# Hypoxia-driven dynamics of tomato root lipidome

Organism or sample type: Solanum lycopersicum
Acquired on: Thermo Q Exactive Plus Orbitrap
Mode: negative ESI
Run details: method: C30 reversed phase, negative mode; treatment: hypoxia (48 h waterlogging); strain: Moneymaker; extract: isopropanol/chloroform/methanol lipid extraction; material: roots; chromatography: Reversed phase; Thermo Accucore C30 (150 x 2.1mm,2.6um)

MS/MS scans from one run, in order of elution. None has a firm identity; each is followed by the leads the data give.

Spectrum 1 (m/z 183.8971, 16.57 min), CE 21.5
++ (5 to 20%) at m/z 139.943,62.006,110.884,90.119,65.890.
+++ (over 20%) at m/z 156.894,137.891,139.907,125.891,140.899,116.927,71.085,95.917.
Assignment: Reads as inorganic or metal-containing ion. Confidence 0.80.

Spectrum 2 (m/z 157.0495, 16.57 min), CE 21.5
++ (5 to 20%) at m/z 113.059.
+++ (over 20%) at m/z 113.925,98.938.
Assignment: Reads as inorganic or metal-containing ion. Confidence 0.80. The spectrum may be mixed.

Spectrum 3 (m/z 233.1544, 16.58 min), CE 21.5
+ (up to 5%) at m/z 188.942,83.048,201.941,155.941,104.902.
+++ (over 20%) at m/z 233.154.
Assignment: Reads as inorganic or metal-containing ion. A better scan would help confirm this. Confidence 0.78.

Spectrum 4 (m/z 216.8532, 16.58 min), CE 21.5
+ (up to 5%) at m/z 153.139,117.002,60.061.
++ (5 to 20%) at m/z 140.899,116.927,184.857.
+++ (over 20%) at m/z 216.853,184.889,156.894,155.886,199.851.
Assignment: Reads as inorganic or metal-containing ion. Confidence 0.80. The spectrum may be mixed.

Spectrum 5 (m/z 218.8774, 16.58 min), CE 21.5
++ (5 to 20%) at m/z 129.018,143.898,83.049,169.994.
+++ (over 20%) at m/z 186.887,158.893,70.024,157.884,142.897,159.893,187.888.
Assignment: Reads as inorganic or metal-containing ion. Confidence 0.80.

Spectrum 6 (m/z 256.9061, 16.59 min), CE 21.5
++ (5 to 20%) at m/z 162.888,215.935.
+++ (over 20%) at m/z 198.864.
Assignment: Reads as inorganic or metal-containing ion. A better scan would help confirm this. Confidence 0.78.

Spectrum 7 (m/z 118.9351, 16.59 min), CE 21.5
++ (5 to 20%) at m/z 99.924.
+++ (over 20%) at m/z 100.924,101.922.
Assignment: Reads as inorganic or metal-containing ion. A better scan would help confirm this. Confidence 0.78. The spectrum may be mixed.

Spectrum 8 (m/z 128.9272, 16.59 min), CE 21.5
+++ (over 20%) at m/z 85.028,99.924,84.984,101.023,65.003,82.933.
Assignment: Reads as inorganic or metal-containing ion. A better scan would help confirm this. Confidence 0.78. The spectrum may be mixed.

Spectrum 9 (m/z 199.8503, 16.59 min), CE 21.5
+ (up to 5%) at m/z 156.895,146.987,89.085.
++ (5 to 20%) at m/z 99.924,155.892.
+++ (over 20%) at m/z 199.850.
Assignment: Reads as inorganic or metal-containing ion. Confidence 0.65.

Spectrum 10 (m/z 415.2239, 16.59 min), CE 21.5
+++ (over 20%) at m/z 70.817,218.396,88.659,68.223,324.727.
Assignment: Best ion formula, uncertain: C23H31N2O5-. This ion alone may not settle the call. Much of the strong signal is not assigned to this ion.

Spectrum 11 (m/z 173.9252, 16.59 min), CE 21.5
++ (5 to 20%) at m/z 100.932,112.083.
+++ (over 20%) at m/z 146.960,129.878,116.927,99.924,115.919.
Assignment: Reads as inorganic or metal-containing ion. Confidence 0.80.

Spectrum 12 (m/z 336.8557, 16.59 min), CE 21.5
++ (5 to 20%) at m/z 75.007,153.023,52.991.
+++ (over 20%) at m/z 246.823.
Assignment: Reads as inorganic or metal-containing ion. A better scan would help confirm this. Confidence 0.78.

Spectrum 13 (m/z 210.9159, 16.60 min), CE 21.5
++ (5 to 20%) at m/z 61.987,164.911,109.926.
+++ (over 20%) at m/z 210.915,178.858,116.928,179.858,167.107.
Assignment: Reads as inorganic or metal-containing ion. Confidence 0.80.

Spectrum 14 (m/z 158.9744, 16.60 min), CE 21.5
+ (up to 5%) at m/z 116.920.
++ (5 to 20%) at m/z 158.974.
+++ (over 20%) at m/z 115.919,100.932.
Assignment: Reads as inorganic or metal-containing ion. Confidence 0.80.

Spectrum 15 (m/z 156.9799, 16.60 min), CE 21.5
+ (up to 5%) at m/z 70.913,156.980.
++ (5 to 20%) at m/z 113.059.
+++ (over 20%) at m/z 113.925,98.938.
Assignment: Reads as inorganic or metal-containing ion. Confidence 0.80.
